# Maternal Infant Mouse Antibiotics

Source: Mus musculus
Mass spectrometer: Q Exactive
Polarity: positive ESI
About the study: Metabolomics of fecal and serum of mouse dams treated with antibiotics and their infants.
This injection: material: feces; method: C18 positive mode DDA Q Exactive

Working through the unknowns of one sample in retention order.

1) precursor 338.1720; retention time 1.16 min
# tall
72.0812 [C4H10N+]; 182.0814 [C9H12NO3+]
# medium
70.0656 [C4H8N+]; 84.0810 [C5H10N+]; 120.0810 [C8H10N+]; 129.1024 [C6H13N2O+]; 136.0761 [C8H10NO+]; 151.0756 [C9H11O2+]; 157.0974 [C7H13N2O2+]; 165.0549 [C9H9O3+]; 166.0865 [C9H12NO2+]; 195.1130 [C10H15N2O2+]; 239.1030 [C11H15N2O4+ (loss of C5H9NO)]; 338.1697 [precursor]
Assignment: Tentatively Val-Gly-Tyr, CC(C)C(N)C(=O)NCC(=O)NC(Cc1ccc(O)cc1)C(=O)O or a related isomer (C16H23N3O5, [M+H]+). Confidence 0.52.
Chance of each structure for C16H23N3O5 [M+H]+: Val-Gly-Tyr, CC(C)C(N)C(=O)NCC(=O)NC(Cc1ccc(O)cc1)C(=O)O (0.34); Gly-Val-Tyr, CC(C)C(NC(=O)CN)C(=O)NC(Cc1ccc(O)cc1)C(=O)O (0.08); other (0.58)

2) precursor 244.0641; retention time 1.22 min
# tall
126.0221 [C2H8NO3S+]
# medium
84.0810 [C5H10N+]; 91.0543 [C7H7+]
# short
72.0812 [C4H10N+]; 126.0915 [C7H12NO+]
Assignment: [M+H]+ of C10H13NO4S; best candidate, uncertain: phenylacetyltaurine, O=C(Cc1ccccc1)NCCS(=O)(=O)O. Confidence 0.64.
Chance of each structure for C10H13NO4S [M+H]+: phenylacetyltaurine, O=C(Cc1ccccc1)NCCS(=O)(=O)O (0.64); other (0.36)

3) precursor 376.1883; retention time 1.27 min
# tall
70.0655 [C4H8N+]; 213.1236 [C10H17N2O3+]
# medium
116.0708 [C5H10NO2+]; 136.0759 [C8H10NO+]; 233.1289 [C13H17N2O2+]; 261.1237 [C14H17N2O3+]
# short
84.0810 [C5H10N+]; 86.0966 [C5H12N+]; 98.0602 [C5H8NO+]; 126.0551 [C6H8NO2+]; 137.0794; 214.1272; 234.1325; 262.1269
Assignment: Likely Tyr-Pro-Pro, NC(Cc1ccc(O)cc1)C(=O)N1CCCC1C(=O)N1CCCC1C(=O)O or a close isomer (C19H25N3O5, [M+H]+). Class: Polypeptides. Confidence 0.73.
Chance of each structure for C19H25N3O5 [M+H]+: Tyr-Pro-Pro, NC(Cc1ccc(O)cc1)C(=O)N1CCCC1C(=O)N1CCCC1C(=O)O (0.73); other (0.27)

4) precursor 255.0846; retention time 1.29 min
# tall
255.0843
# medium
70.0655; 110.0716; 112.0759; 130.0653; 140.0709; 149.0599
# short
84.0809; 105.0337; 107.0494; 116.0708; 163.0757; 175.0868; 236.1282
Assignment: Low-mass fragments fit 130.0653 C9H8N+, 116.0708 C5H10NO2+, 112.0759 C6H10NO+, 110.0716 C5H8N3+, 107.0494 C7H7O+, 84.0809 C5H10N+, 70.0655 C4H8N+. Commonly read as 130.0653 (indole methylene), 110.0716 (histidine immonium), 70.0655 (proline immonium), though other structures fit. No confident formula. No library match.

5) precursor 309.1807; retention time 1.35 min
# tall
70.0655 [C4H8N+]; 84.0810 [C5H10N+]; 86.0966 [C5H12N+]; 130.0865 [C6H12NO2+]; 186.1280 [C13H16N+]; 291.1703 [C16H23N2O3+ (loss of H2O)]; 309.1814 [precursor]
# medium
72.0811 [C4H10N+]; 120.0810 [C8H10N+]; 134.0966 [C9H12N+]; 161.1076 [C10H13N2+]; 237.1486 [C14H21O3+ (loss of C2H4N2O)]; 263.2122; 291.1341
Assignment: Best ion formula, uncertain: C16H25N2O4+. A better scan would help confirm this. Confidence 0.52.

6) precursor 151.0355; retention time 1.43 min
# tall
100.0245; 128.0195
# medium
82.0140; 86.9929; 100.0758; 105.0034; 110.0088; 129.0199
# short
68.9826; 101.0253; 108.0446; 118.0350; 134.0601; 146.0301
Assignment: Likely magnesium adduct ion: MgC5H7N2O2+. Confidence 0.79.

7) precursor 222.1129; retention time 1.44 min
# tall
58.0657 [C3H8N+]; 104.0530; 119.0493 [C8H7O+]; 128.0708 [C6H10NO2+ (loss of C6H6O)]; 174.0763; 178.1229 [C11H16NO+ (loss of CO2)]; 222.1128 [precursor]
# medium
56.0501 [C3H6N+]; 61.0112; 91.0543 [C7H7+]; 93.0700 [C7H9+]; 107.0492 [C7H7O+]; 165.0548 [C9H9O3+ (loss of C3H7N)]; 176.0743
Assignment: Best ion formula, uncertain: C12H16NO3+. Confidence 0.59.

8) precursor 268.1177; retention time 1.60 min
# tall
86.0603 [C4H8NO+]; 105.0338 [C7H5O+]; 123.0441 [C7H7O2+]; 221.1288
# medium
70.0655 [C4H8N+]; 86.0966 [C5H12N+]; 87.0442 [C4H7O2+]; 104.0709 [C4H10NO2+]; 110.0715; 124.0760 [C7H10NO+]; 163.0756 [C10H11O2+]; 165.0548 [C9H9O3+]; 251.1034; 268.1184 [precursor]
Assignment: Best ion formula, uncertain: C13H18NO5+. A better scan would help confirm this. Confidence 0.59.
Chance of each structure for C13H17NO5 [M+H]+: O=C(O)CCCNC(=O)CCc1ccc(O)c(O)c1 (in silico) (0.12); other (0.88)

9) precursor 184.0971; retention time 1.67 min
# tall
124.0759 [C7H10NO+ (loss of C2H4O2)]; 138.0915 [C8H12NO+ (loss of CH2O2)]; 142.0501 [C6H8NO3+ (loss of C3H6)]; 166.0865 [C9H12NO2+ (loss of H2O)]; 184.0970 [precursor]
# medium
84.9599; 95.0857 [C7H11+ (loss of C2H3NO3)]; 105.0701 [C8H9+ (loss of CH5NO3)]; 113.9639; 117.9799; 120.0809 [C8H10N+ (loss of CH2O2 + H2O)]; 123.0807 [C8H11O+ (loss of CH3NO2)]; 148.0759 [C9H10NO+ (loss of 2 H2O)]; 167.0899
Assignment: C9H14NO3+; most likely C9H13NO3 as [M+H]+. No structure assigned. A better scan would help confirm this. Confidence 0.90.

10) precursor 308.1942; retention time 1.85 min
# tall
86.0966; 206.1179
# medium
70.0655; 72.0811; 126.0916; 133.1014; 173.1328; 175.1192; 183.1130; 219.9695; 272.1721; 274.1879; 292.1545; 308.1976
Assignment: Neutral losses: 2 H2O to 272.1721. Low-mass fragments fit 126.0916 C7H12NO+, 86.0966 C5H12N+, 72.0811 C4H10N+, 70.0655 C4H8N+. Commonly read as 86.0966 (leucine or isoleucine immonium), 70.0655 (proline immonium), though other structures fit. No confident formula. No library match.

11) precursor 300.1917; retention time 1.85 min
# tall
86.0966 [C5H12N+]; 100.0507 [C3H6N3O+]; 116.0708 [C5H10NO2+]; 158.1178 [C8H16NO2+]
# medium
70.0655 [C4H8N+]; 72.0811 [C4H10N+]; 84.0809 [C5H10N+]; 89.0599; 142.1229 [C8H16NO+]; 157.1338 [C8H17N2O+]; 162.0551 [C9H8NO2+]; 184.0426; 254.1139
# short
156.1385 [C9H18NO+]
Assignment: Best ion formula, uncertain: C14H26N3O4+. May be an in-source fragment. Confidence 0.60.

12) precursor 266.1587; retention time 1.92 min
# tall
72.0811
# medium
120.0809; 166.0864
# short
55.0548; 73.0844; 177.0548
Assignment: Tentatively Feruloylputrescine, COc1cc(C=CC(=O)NCCCCN)ccc1O or a related isomer (C14H20N2O3, [M+H]+). The selected precursor is its M+1 isotope peak. Confidence 0.53.

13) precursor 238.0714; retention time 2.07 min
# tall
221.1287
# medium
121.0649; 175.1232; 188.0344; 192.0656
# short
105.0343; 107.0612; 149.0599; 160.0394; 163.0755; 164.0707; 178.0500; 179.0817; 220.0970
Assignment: Best ion formula, uncertain: C11H12NO5+. Some main peaks are unassigned, so the spectrum may be mixed.

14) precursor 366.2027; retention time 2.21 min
# tall
86.0966 [C5H12N+]; 157.1338 [C8H17N2O+]; 237.1024 [C15H13N2O+]
# medium
60.0449 [C2H6NO+]; 70.0655 [C4H8N+]; 72.0811 [C4H10N+]; 84.0810 [C5H10N+]; 116.0707 [C5H10NO2+]; 120.0809 [C8H10N+]; 123.0441 [C7H7O2+]; 182.0813 [C9H12NO3+]; 185.1283 [C9H17N2O2+]; 268.1209 [C16H16N2O2+•]; 349.0858
Assignment: Tentatively Ala-Ile-Tyr, CCC(C)C(NC(=O)C(C)N)C(=O)NC(Cc1ccc(O)cc1)C(=O)O or a related isomer (C18H27N3O5, [M+H]+). Class: Polypeptides. Confidence 0.52.
Chance of each structure for C18H27N3O5 [M+H]+: Ile-Ala-Tyr, CCC(C)C(N)C(=O)NC(C)C(=O)NC(Cc1ccc(O)cc1)C(=O)O (0.17); Ala-Ile-Tyr, CCC(C)C(NC(=O)C(C)N)C(=O)NC(Cc1ccc(O)cc1)C(=O)O (0.10); Leu-Ala-Tyr, CC(C)CC(N)C(=O)NC(C)C(=O)NC(Cc1ccc(O)cc1)C(=O)O (0.06); other (0.67)

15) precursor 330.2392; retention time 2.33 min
# tall
72.0811 [C4H10N+]; 149.0599 [C9H9O2+]; 171.1493 [C9H19N2O+]; 268.1294
# medium
86.0966 [C5H12N+]; 151.0504 [C7H7N2O2+]; 173.1286 [C8H17N2O2+]; 185.1650 [C10H21N2O+]; 197.0380; 199.1441 [C10H19N2O2+]; 314.1172
# short
169.0432; 172.1526; 231.1705 [C11H23N2O3+ (loss of C5H9NO)]
Assignment: C16H32N3O4+; most likely C16H31N3O4 as [M+H]+. No structure assigned. Confidence 0.79.
Chance of each structure for C16H31N3O4 [M+H]+: Val-Val-Ile, CCC(C)C(NC(=O)C(NC(=O)C(N)C(C)C)C(C)C)C(=O)O (0.19); Leu-Val-Val, CC(C)CC(N)C(=O)NC(C(=O)NC(C(=O)O)C(C)C)C(C)C (0.05); Val-Ile-Val, CCC(C)C(NC(=O)C(N)C(C)C)C(=O)NC(C(=O)O)C(C)C (0.05); Ile-Val-Val, CCC(C)C(N)C(=O)NC(C(=O)NC(C(=O)O)C(C)C)C(C)C (0.04); other (0.67)

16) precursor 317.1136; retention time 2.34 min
# tall
123.0442 [C7H7O2+]; 175.0755 [C11H11O2+]
# medium
125.0962 [C8H13O+]; 137.0599 [C8H9O2+]; 149.0599 [C9H9O2+]; 163.0755 [C10H11O2+]; 271.1079 [C15H15N2O3+ (loss of CH2O2)]; 299.1281
# short
81.0701 [C6H9+]; 82.0653 [C5H8N+]; 124.0476; 151.0755 [C9H11O2+]; 176.0786; 300.1317
Assignment: Best ion formula, uncertain: C16H17N2O5+. Confidence 0.68.

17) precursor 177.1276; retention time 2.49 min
# tall
133.1014; 135.1170; 145.0286; 177.1277 [precursor]
# medium
91.0544 [C7H7+ (loss of C5H10O)]; 93.0700 [C7H9+ (loss of C5H8O)]; 107.0857 [C8H11+ (loss of C4H6O)]; 117.0336; 117.0701 [C9H9+ (loss of C3H8O)]; 119.0494 [C8H7O+ (loss of C4H10)]; 119.0858 [C9H11+ (loss of C3H6O)]; 131.0858 [C10H11+ (loss of C2H6O)]; 149.1328 [C11H17+ (loss of CO)]; 159.1171 [C12H15+ (loss of H2O)]
Assignment: The ion is C12H17O+. Confidence 1.00.

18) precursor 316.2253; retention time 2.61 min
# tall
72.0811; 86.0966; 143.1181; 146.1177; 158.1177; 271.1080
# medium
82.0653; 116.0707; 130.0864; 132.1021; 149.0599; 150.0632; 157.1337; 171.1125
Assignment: Low-mass fragments fit 158.1177 C8H16NO2+, 146.1177 C7H16NO2+, 132.1021 C6H14NO2+, 130.0864 C6H12NO2+, 116.0707 C5H10NO2+, 86.0966 C5H12N+, 82.0653 C5H8N+, 72.0811 C4H10N+. Commonly read as 86.0966 (leucine or isoleucine immonium), though other structures fit. No confident formula. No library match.

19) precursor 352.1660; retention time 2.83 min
# tall
159.0919 [C10H11N2+]
# medium
81.0701 [C6H9+]; 84.0810 [C5H10N+]; 95.0856 [C7H11+]; 107.0857 [C8H11+]; 109.1013 [C8H13+]; 121.1013; 130.0653 [C9H8N+]; 132.0808 [C9H10N+]; 133.1013; 144.0810 [C10H10N+]; 162.0551 [C9H8NO2+]; 334.2135; 335.1390 [C20H19N2O3+ (loss of NH3)]
Assignment: Tentatively Trp-Phe, NC(Cc1c[nH]c2ccccc12)C(=O)NC(Cc1ccccc1)C(=O)O or a related isomer (C20H21N3O3, [M+H]+). Confidence 0.57.
Chance of each structure for C20H21N3O3 [M+H]+: Trp-Phe, NC(Cc1c[nH]c2ccccc12)C(=O)NC(Cc1ccccc1)C(=O)O (0.15); H-phe-trp-oh, NC(Cc1ccccc1)C(=O)NC(Cc1c[nH]c2ccccc12)C(=O)O (0.04); other (0.81)

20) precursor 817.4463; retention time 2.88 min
# tall
70.0655 [C4H8N+]; 86.0966 [C5H12N+]; 212.1032 [C9H14N3O3+]; 229.1549 [C11H21N2O3+]; 295.1404 [C13H19N4O4+]
# medium
74.0604 [C3H8NO+]; 116.0707 [C5H10NO2+]; 120.0810 [C8H10N+]; 136.0759 [C8H10NO+]; 181.0974 [C9H13N2O2+]; 187.1442 [C9H19N2O2+]; 195.0765 [C9H11N2O3+]; 277.1295; 278.1138 [C13H16N3O4+]
Assignment: Best ion formula, uncertain: C39H61N8O11+. Confidence 0.56.

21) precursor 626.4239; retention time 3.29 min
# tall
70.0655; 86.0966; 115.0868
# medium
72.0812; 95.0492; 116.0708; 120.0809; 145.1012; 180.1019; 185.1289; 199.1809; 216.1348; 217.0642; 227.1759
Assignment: Low-mass fragments fit 145.1012 C11H13+, 120.0809 C8H10N+, 116.0708 C5H10NO2+, 115.0868 C5H11N2O+, 95.0492 C6H7O+, 86.0966 C5H12N+, 72.0812 C4H10N+, 70.0655 C4H8N+. Commonly read as 120.0809 (phenylalanine immonium), 86.0966 (leucine or isoleucine immonium), 70.0655 (proline immonium), though other structures fit. No confident formula. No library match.

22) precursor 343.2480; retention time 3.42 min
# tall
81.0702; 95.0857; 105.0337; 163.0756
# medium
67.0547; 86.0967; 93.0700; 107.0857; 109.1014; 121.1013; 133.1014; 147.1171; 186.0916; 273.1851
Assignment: Low-mass fragments fit 109.1014 C8H13+, 107.0857 C8H11+, 95.0857 C7H11+, 93.0700 C7H9+, 86.0967 C5H12N+, 81.0702 C6H9+, 67.0547 C5H7+. Commonly read as 86.0967 (leucine or isoleucine immonium), though other structures fit. No confident formula. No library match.

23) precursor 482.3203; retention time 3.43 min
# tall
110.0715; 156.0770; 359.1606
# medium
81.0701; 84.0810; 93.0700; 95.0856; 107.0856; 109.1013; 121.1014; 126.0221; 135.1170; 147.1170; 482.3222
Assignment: Low-mass fragments fit 156.0770 C6H10N3O2+, 147.1170 C11H15+, 110.0715 C5H8N3+, 109.1013 C8H13+, 107.0856 C8H11+, 95.0856 C7H11+, 93.0700 C7H9+, 84.0810 C5H10N+, 81.0701 C6H9+. Commonly read as 110.0715 (histidine immonium), though other structures fit. No confident formula. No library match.

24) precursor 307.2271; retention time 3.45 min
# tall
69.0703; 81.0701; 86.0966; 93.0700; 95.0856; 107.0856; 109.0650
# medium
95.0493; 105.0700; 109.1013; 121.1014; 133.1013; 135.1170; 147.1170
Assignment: Low-mass fragments fit 147.1170 C11H15+, 109.1013 C8H13+, 109.0650 C7H9O+, 107.0856 C8H11+, 105.0700 C8H9+, 95.0856 C7H11+, 95.0493 C6H7O+, 93.0700 C7H9+, 86.0966 C5H12N+, 81.0701 C6H9+, 69.0703 C5H9+. Commonly read as 86.0966 (leucine or isoleucine immonium), though other structures fit. No confident formula. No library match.

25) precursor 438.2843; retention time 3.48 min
# tall
351.2324; 367.2272 [C24H31O3+ (loss of H9NO3)]; 369.2429; 385.2375 [C24H33O4+ (loss of 2 H2O + NH3)]; 387.2535; 405.2639
# medium
81.0701 [C6H9+]; 95.0856 [C7H11+]; 133.1013; 139.0755 [C8H11O2+]; 225.1640 [C17H21+]; 243.1747 [C17H23O+]; 333.2218; 349.2167 [C24H29O2+ (loss of H11NO4)]
Assignment: C24H40NO6+; most likely C24H39NO6 as [M+H]+. No structure assigned. A better scan would help confirm this. Confidence 0.74.

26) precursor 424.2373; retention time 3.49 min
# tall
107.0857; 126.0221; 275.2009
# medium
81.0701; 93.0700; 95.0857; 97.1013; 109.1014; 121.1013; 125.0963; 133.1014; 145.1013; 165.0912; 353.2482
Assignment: Low-mass fragments fit 165.0912 C10H13O2+, 145.1013 C11H13+, 125.0963 C8H13O+, 109.1014 C8H13+, 107.0857 C8H11+, 97.1013 C7H13+, 95.0857 C7H11+, 93.0700 C7H9+, 81.0701 C6H9+. Ranked ion formulas (unconfirmed): C19H38NO7S+ (score 0.10, explains 91%). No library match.

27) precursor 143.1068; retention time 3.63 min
# tall
71.0495 [C4H7O+ (loss of C4H8O)]; 84.9599; 85.0650 [C5H9O+ (loss of C3H6O)]; 107.0856 [C8H11+ (loss of 2 H2O)]; 121.9663; 125.0963 [C8H13O+ (loss of H2O)]
# medium
55.0548 [C4H7+ (loss of C4H8O2)]; 73.0651 [C4H9O+ (loss of C4H6O)]; 83.0494 [C5H7O+ (loss of C3H8O)]; 97.1013 [C7H13+ (loss of CH2O2)]; 100.1121; 102.9704; 103.9557; 143.1068 [precursor]
Assignment: C8H15O2+; most likely C8H14O2 as [M+H]+. No structure assigned. Confidence 0.86.

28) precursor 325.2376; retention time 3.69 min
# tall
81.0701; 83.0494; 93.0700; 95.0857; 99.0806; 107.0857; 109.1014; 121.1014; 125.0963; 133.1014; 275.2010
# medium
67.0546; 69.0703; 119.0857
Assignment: Low-mass fragments fit 125.0963 C8H13O+, 119.0857 C9H11+, 109.1014 C8H13+, 107.0857 C8H11+, 99.0806 C6H11O+, 95.0857 C7H11+, 93.0700 C7H9+, 83.0494 C5H7O+, 81.0701 C6H9+, 69.0703 C5H9+, 67.0546 C5H7+. No confident formula. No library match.

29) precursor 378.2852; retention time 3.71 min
# tall
72.0811 [C4H10N+]
# medium
67.0546 [C5H7+]; 70.0655 [C4H8N+]; 81.0701 [C6H9+]; 93.0700 [C7H9+]; 95.0856 [C7H11+]; 109.1013 [C8H13+]; 344.2588; 361.2853; 362.2693
# short
107.0856 [C8H11+]; 113.0598 [C6H9O2+]; 133.1013; 245.1903 [C17H25O+]
Assignment: Best ion formula, uncertain: C19H40NO6+. This ion alone may not settle the call. Confidence 0.79.
